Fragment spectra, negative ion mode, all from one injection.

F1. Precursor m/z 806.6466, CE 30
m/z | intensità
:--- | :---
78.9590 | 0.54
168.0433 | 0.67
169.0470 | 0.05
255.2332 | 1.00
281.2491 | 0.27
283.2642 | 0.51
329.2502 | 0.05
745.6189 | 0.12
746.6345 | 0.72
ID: Probably SM 38:0;O2, C43H89N2O6P, as [M+HCOO]-. The selected precursor is its M+1 isotope peak. Estimated probability 0.81. The spectrum may be mixed. Observed at 20.2 min.

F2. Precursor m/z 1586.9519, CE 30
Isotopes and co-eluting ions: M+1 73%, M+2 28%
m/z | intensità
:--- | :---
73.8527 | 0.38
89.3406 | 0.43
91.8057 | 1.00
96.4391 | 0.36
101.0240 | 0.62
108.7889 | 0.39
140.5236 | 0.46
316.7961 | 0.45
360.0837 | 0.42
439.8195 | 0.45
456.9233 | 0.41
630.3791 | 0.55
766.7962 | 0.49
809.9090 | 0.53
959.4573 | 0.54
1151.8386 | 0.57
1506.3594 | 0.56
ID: C77H140N3O30-; most likely C76H139N3O28 as [M+HCOO]-. No structure assigned. Some main peaks are unassigned, so the spectrum may be mixed. Observed at 20.2 min.

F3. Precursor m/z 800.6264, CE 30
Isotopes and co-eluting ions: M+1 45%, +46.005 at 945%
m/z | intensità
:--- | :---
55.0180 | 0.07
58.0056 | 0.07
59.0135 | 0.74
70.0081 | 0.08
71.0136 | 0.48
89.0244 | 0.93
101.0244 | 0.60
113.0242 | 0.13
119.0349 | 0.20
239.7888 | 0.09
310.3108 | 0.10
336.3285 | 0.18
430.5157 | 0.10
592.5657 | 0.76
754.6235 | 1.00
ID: The ion is C45H86NO10-. Estimated probability 0.98. Observed at 20.2 min.

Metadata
MS platform: Thermo Q Exactive Orbitrap
Run type: pooled QC
Method: negative mode
Sample metadata: sample source: Heart; material: Heart; treatment: High Fat Diet
Data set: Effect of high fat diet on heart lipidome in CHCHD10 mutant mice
